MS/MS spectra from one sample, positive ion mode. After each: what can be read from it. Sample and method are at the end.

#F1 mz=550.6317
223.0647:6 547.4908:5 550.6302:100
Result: Reads as siloxane background ion. Confidence 0.95. It comes off at 8.7 min.

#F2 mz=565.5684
281.2957:19[C18H37N2+] 282.2803:100[C18H36NO+] 283.2837:20 299.3067:23[C18H39N2O+] 300.3103:4 309.3274:17[C20H41N2+] 310.3119:98 311.3149:21 327.3378:21[C20H43N2O+] 328.3408:5 565.5675:7[precursor]
Result: [M+H]+ of C36H72N2O2; probably N-[2-(hexadecanoylamino)ethyl]octadecanamide, CCCCCCCCCCCCCCCCCC(=O)NCCNC(=O)CCCCCCCCCCCCCCC or a near isomer. Likely class: Fatty Acyls. Confidence 0.73. It comes off at 9.8 min.
Chance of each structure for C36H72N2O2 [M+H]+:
- N-[2-(hexadecanoylamino)ethyl]octadecanamide, CCCCCCCCCCCCCCCCCC(=O)NCCNC(=O)CCCCCCCCCCCCCCC 73%
- not listed 27%

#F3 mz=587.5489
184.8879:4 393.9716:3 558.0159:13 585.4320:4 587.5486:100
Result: Composition C36H72N2NaO2+; not identified further. Another ion of the same compound would help confirm this. It comes off at 9.7 min.

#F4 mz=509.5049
226.2180:10 253.2639:9[C16H33N2+] 254.2484:100[C16H32NO+] 255.2538:15 271.2776:11 281.2957:14[C18H37N2+] 282.2801:88[C18H36NO+] 283.2838:19 299.3051:14[C18H39N2O+] 310.3128:12 311.3117:5
Result: Tentatively N-[2-(tetradecanoylamino)ethyl]hexadecanamide, CCCCCCCCCCCCCCCC(=O)NCCNC(=O)CCCCCCCCCCCCC or a related isomer (C32H64N2O2, [M+H]+). Confidence 0.50. It comes off at 10.6 min.
Chance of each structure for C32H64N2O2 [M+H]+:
- N-[2-(tetradecanoylamino)ethyl]hexadecanamide, CCCCCCCCCCCCCCCC(=O)NCCNC(=O)CCCCCCCCCCCCC 50%
- not listed 50%

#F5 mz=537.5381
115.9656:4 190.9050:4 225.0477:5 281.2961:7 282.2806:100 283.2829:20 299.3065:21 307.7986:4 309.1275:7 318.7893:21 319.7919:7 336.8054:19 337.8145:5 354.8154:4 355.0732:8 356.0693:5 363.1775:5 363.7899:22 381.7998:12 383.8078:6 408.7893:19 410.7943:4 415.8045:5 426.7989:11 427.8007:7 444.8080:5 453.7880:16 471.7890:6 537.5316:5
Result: Composition C34H69N2O2+; not identified further. Much of the strong signal is not assigned to this ion. It comes off at 11.0 min.

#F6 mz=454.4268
85.1010:6[C6H13+] 93.0690:6[C7H9+] 121.1011:15[C9H13+] 138.1283:68[C9H16N+] 139.1309:8 166.1229:78[C10H16NO+] 167.1257:11 184.1335:47[C10H18NO2+] 185.1367:7 268.3016:26 269.3023:6 270.3165:100[C18H40N+ (C10H16O3 lost)] 271.3196:26 408.4216:28[C27H54NO+ (CH2O2 lost)] 409.4216:11 436.4161:26[C28H54NO2+ (H2O lost)] 437.4191:9
Result: Tentatively 10-(octadecylamino)-10-oxodecanoic acid, CCCCCCCCCCCCCCCCCCNC(=O)CCCCCCCCC(=O)O or a related isomer (C28H55NO3, [M+H]+). Confidence 0.69. It comes off at 9.2 min.
Chance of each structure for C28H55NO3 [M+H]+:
- 10-(octadecylamino)-10-oxodecanoic acid, CCCCCCCCCCCCCCCCCCNC(=O)CCCCCCCCC(=O)O 69%
- not listed 31%

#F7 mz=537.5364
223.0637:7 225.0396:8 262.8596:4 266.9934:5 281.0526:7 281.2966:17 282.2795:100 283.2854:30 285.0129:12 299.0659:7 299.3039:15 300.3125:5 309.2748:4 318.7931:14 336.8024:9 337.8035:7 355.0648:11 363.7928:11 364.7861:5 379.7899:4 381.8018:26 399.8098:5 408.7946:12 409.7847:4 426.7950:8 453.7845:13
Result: Tentatively N-[2-(hexadecanoylamino)ethyl]hexadecanamide, CCCCCCCCCCCCCCCC(=O)NCCNC(=O)CCCCCCCCCCCCCCC or a related isomer (C34H68N2O2, [M+H]+). It comes off at 10.6 min.

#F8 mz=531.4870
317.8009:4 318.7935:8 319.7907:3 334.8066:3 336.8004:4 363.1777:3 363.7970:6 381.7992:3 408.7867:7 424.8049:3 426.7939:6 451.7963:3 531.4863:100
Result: Composition C32H64N2NaO2+; not identified further. Another ion of the same compound would help confirm this. It comes off at 10.6 min.

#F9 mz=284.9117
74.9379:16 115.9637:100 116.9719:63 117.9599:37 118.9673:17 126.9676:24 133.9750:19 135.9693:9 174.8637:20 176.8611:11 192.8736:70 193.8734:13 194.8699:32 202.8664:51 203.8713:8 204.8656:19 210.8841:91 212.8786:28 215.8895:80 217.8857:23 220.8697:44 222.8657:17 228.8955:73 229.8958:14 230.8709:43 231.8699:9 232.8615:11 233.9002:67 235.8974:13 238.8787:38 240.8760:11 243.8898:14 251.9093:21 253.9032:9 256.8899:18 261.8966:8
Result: Reads as inorganic or metal-containing ion. Confidence 0.80. It comes off at 10.9 min.

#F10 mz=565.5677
281.2952:20[C18H37N2+] 282.2782:98 283.2833:23 299.3058:23[C18H39N2O+] 300.3124:6 309.3270:16[C20H41N2+] 310.3110:100[C20H40NO+] 311.3143:19 327.3369:29[C20H43N2O+] 328.3430:9 565.5724:6[precursor]
Result: [M+H]+ of C36H72N2O2; probably N-[2-(hexadecanoylamino)ethyl]octadecanamide, CCCCCCCCCCCCCCCCCC(=O)NCCNC(=O)CCCCCCCCCCCCCCC or a near isomer. Confidence 0.73. It comes off at 10.3 min.
Chance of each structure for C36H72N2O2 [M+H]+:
- N-[2-(hexadecanoylamino)ethyl]octadecanamide, CCCCCCCCCCCCCCCCCC(=O)NCCNC(=O)CCCCCCCCCCCCCCC 73%
- not listed 27%

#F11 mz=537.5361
149.0433:7 207.0339:5 223.0641:10 225.0484:10 226.0458:6 256.2634:5[C16H34NO+] 281.0522:9 281.2932:14 282.2790:100[C18H36NO+] 283.2820:18 284.8123:5 285.0121:10 299.3056:17[C18H39N2O+] 318.7929:10 336.8078:7 355.0697:12 357.0630:8 363.7937:7 365.1775:5 381.8032:7 408.7865:10 453.7901:9
Result: C34H69N2O2+; most likely C34H68N2O2 as [M+H]+. No structure assigned. Confidence 0.77. It comes off at 10.1 min.
Chance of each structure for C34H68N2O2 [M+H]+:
- N-[2-(hexadecanoylamino)ethyl]hexadecanamide, CCCCCCCCCCCCCCCC(=O)NCCNC(=O)CCCCCCCCCCCCCCC 39%
- 2-hexyl-N-[2-(2-hexyldecanoylamino)ethyl]decanamide, CCCCCCCCC(CCCCCC)C(=O)NCCNC(=O)C(CCCCCC)CCCCCCCC 4%
- not listed 57%

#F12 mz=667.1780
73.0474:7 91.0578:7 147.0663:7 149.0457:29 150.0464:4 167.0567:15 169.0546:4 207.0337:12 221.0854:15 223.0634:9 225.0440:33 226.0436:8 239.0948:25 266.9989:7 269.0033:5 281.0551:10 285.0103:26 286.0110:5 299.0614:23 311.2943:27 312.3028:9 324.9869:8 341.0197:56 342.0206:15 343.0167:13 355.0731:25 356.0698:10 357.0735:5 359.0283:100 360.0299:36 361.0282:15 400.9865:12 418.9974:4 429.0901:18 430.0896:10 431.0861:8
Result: Reads as siloxane background ion. Confidence 0.95. It comes off at 9.5 min.

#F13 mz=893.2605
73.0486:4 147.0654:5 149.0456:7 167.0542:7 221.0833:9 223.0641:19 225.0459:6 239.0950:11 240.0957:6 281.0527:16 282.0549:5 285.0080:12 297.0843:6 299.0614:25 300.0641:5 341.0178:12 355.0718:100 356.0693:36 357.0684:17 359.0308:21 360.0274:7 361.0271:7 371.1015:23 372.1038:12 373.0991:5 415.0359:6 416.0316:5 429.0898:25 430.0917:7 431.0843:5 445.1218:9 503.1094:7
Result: Low-mass fragments fit 149.0456 C6H5N4O+, 147.0654 C6H11O4+. No confident formula. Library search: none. It comes off at 10.4 min.

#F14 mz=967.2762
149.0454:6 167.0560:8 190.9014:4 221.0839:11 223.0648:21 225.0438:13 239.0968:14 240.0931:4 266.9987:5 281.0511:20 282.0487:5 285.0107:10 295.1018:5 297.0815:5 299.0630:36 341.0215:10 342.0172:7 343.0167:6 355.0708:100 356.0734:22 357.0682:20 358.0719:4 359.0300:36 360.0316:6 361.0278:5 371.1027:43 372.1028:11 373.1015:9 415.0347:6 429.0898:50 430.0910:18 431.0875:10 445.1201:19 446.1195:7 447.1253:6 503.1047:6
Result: Low-mass fragments fit 167.0560 C6H7N4O2+, 149.0454 C6H5N4O+. No confident formula. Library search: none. It comes off at 10.9 min.

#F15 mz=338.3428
69.0708:48[C5H9+] 71.0858:15[C5H11+] 79.0537:20[C6H7+] 81.0710:64 83.0852:100[C6H11+] 84.0865:12 86.0596:27[C4H8NO+] 93.0698:35[C7H9+] 95.0853:60[C7H11+] 97.0654:40[C6H9O+] 97.1016:78[C7H13+] 100.0758:41[C5H10NO+] 107.0856:46[C8H11+] 109.1013:28[C8H13+] 111.0805:42[C7H11O+] 111.1165:25[C8H15+] 114.0917:29[C6H12NO+] 121.1024:63 123.1147:19 125.0964:28[C8H13O+] 128.1073:38[C7H14NO+] 135.1176:58[C10H15+] 139.1133:21 142.1230:16[C8H16NO+ (C14H28 lost)] 149.1344:47 153.1268:16[C10H17O+ (C12H27N lost)] 156.1380:12[C9H18NO+ (C13H26 lost)] 163.1483:17[C12H19+ (C10H25NO lost)] 170.1539:14[C10H20NO+ (C12H24 lost)] 177.1644:24[C13H21+ (C9H23NO lost)] 209.1933:11 233.2264:11 296.3333:12 303.3095:32 321.3144:25[C22H41O+ (NH3 lost)] 338.3420:56[precursor]
Result: C22H44NO+; most likely C22H43NO as [M+H]+. No structure assigned. Confidence 0.96. It comes off at 9.2 min.

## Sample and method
Organism: Acinonyx jubatus
Acquired on: maXis
Preparation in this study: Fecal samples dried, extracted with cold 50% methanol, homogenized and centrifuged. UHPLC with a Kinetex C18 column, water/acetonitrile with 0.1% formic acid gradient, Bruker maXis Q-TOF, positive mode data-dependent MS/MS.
Method: C18 UHPLC, maXis Q-TOF, positive mode
Material: feces
Extract: 50% methanol
Treatment: beef-only diet
Dataset: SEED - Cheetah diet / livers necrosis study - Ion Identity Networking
